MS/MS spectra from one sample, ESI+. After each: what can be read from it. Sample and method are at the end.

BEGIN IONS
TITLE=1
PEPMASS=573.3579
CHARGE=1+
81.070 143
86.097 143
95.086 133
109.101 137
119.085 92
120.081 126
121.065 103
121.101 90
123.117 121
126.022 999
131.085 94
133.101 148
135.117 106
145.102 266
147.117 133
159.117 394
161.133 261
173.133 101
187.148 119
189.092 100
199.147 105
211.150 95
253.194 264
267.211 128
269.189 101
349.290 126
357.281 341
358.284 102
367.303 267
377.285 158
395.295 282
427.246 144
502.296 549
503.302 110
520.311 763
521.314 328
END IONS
C29H53N2O7S+; most likely C29H49NO7S as [M+NH4]+. No structure assigned. Likely class: Steroids and steroid derivatives. It comes off at 3.8 min.
Peaks:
  m/z 81.070 C6H9+
  m/z 86.097 C5H12N+
  m/z 95.086 C7H11+
  m/z 109.101 C8H13+
  m/z 119.085 C9H11+
  m/z 120.081 C8H10N+
  m/z 121.065 C8H9O+
  m/z 121.101 C9H13+
  m/z 123.117 C9H15+
  m/z 126.022 C2H8NO3S+
  m/z 131.085 C10H11+
  m/z 133.101 C10H13+
  m/z 135.117 C10H15+
  m/z 145.102 C11H13+
  m/z 147.117 C11H15+
  m/z 159.117 C12H15+
  m/z 161.133 C12H17+
  m/z 173.133 C13H17+
  m/z 187.148 C14H19+
  m/z 189.092 C12H13O2+
  m/z 199.147 C15H19+
  m/z 253.194 C19H25+
  m/z 267.211 C20H27+
  m/z 269.189 C19H25O+
  m/z 367.303 C23H43OS+
  m/z 502.296 C26H46O7S+•
  m/z 503.302 C26H47O7S+ (C3H6N2 lost)
  m/z 520.311 C29H46NO5S+ (2 H2O + NH3 lost)

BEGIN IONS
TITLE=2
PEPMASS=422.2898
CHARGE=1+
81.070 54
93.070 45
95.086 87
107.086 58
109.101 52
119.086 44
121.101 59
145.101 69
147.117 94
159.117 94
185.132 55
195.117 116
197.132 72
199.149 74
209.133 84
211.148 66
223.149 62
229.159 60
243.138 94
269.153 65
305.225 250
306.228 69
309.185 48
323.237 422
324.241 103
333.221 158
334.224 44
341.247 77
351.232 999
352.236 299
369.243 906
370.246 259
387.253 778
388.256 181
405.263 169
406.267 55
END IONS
[M+NH4]+ of C24H36O5; a weak lead is 3a-7,12-diketo-cholanic-acid, CC(CCC(=O)O)C1CCC2C3C(=O)CC4CC(O)CCC4(C)C3CC(=O)C12C or something close to it. Likely class: Steroids and steroid derivatives. It comes off at 3.7 min.
Peaks:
  m/z 81.070 C6H9+
  m/z 93.070 C7H9+
  m/z 95.086 C7H11+
  m/z 107.086 C8H11+
  m/z 109.101 C8H13+
  m/z 119.086 C9H11+
  m/z 121.101 C9H13+
  m/z 145.101 C11H13+
  m/z 147.117 C11H15+
  m/z 159.117 C12H15+
  m/z 185.132 C14H17+
  m/z 195.117 C15H15+
  m/z 197.132 C15H17+
  m/z 199.149 C15H19+
  m/z 209.133 C16H17+
  m/z 211.148 C16H19+
  m/z 223.149 C17H19+ (C7H21NO5 lost)
  m/z 229.159 C16H21O+ (C8H19NO4 lost)
  m/z 305.225 C23H29+ (CH11NO5 lost)
  m/z 309.185 C21H25O2+ (C3H15NO3 lost)
  m/z 323.237 C23H31O+ (CH9NO4 lost)
  m/z 333.221 C24H29O+ (H11NO4 lost)
  m/z 341.247 C23H33O2+ (CH7NO3 lost)
  m/z 351.232 C24H31O2+ (H9NO3 lost)
  m/z 369.243 C24H33O3+ (2 H2O + NH3 lost)
  m/z 387.253 C24H35O4+ (H2O + NH3 lost)
  m/z 405.263 C24H37O5+ (NH3 lost)
Structure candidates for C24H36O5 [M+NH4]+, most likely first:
  3a-7,12-diketo-cholanic-acid, CC(CCC(=O)O)C1CCC2C3C(=O)CC4CC(O)CCC4(C)C3CC(=O)C12C: 34%
  3alpha-Hydroxy-1,7-dioxo-5beta-cholan-24-oic Acid, CC(CCC(=O)O)C1CCC2C3C(=O)CC4CC(O)CC(=O)C4(C)C3CCC12C: 5%
  CC(CCC(=O)O)C1CCC2C3CC(=O)C4CC(=O)CCC4(C)C3CC(O)C12C: 3%
  none of these: 58%

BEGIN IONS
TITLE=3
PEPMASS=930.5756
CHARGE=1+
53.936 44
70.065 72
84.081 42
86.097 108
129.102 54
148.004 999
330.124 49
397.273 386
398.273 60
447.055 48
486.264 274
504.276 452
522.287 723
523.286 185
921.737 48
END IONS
Small ions: 86.097 C5H12N+, 70.065 C4H8N+. It comes off at 4.1 min.

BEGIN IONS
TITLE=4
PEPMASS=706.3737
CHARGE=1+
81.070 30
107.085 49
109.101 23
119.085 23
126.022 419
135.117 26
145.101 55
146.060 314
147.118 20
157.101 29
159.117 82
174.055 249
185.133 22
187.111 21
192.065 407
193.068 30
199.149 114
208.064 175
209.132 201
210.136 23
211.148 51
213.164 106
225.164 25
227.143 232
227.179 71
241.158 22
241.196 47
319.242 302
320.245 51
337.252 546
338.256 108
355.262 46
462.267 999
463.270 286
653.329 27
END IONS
Ion formula probably C36H56N3O9S+. It comes off at 4.3 min.
Peaks:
  m/z 107.085 C8H11+
  m/z 126.022 C2H8NO3S+
  m/z 145.101 C11H13+
  m/z 146.060 C9H8NO+
  m/z 159.117 C12H15+
  m/z 174.055 C10H8NO2+
  m/z 192.065 C10H10NO3+
  m/z 199.149 C15H19+
  m/z 208.064 C7H14NO4S+
  m/z 211.148 C16H19+
  m/z 213.164 C16H21+
  m/z 227.143 C16H19O+
  m/z 227.179 C17H23+
  m/z 241.196 C18H25+
  m/z 355.262 C24H35O2+
  m/z 462.267 C26H40NO4S+

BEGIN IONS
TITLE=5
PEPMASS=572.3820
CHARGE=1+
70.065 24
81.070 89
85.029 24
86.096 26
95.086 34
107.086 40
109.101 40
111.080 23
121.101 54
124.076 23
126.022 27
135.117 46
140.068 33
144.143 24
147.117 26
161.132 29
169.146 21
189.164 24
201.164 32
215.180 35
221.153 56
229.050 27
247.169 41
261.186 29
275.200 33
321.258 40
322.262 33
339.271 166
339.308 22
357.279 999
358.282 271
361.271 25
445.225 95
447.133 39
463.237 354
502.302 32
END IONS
The ion is C30H54NO9+. Much of the strong signal is not assigned to this ion. It comes off at 4.2 min.

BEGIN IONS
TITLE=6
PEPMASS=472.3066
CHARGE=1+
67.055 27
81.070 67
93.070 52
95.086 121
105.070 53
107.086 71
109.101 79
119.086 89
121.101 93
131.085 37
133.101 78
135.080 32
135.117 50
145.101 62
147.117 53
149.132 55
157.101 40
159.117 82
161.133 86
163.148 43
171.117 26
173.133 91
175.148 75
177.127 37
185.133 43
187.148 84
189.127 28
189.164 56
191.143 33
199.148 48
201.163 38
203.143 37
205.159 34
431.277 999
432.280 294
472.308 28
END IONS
Small ions: 173.133 C13H17+, 161.133 C12H17+, 159.117 C12H15+, 149.132 C11H17+, 147.117 C11H15+, 145.101 C11H13+, 135.117 C10H15+, 133.101 C10H13+, 121.101 C9H13+, 119.086 C9H11+, 109.101 C8H13+, 107.086 C8H11+, 105.070 C8H9+, 95.086 C7H11+, 93.070 C7H9+, 81.070 C6H9+. Formula candidates: C28H42NO5+, score 0.43. It comes off at 4.0 min.

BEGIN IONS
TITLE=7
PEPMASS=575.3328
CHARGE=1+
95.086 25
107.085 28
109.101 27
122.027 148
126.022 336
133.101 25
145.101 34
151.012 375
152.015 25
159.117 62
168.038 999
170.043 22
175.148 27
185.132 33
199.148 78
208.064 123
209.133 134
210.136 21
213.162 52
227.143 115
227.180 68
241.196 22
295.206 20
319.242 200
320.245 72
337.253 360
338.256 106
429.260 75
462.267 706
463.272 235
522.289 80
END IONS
Ion formula probably C34H48NaO6+. Another ion of the same compound would help confirm this. Much of the strong signal is not assigned to this ion. It comes off at 3.9 min.

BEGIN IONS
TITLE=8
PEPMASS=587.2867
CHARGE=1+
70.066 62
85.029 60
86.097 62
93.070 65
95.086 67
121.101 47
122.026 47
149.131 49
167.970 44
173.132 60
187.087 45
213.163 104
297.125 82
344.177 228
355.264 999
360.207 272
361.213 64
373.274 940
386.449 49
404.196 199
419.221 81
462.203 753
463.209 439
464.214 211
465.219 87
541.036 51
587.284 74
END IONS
C33H39N4O6+; most likely C33H38N4O6 as [M+H]+. No structure assigned. It comes off at 3.8 min.

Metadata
Species: Mus musculus
Acquired on: Q Exactive
Preparation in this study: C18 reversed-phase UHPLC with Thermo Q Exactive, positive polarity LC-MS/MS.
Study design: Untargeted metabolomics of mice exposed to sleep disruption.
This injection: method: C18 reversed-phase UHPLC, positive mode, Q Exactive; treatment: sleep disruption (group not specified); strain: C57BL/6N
Title: ONR MouseStudy
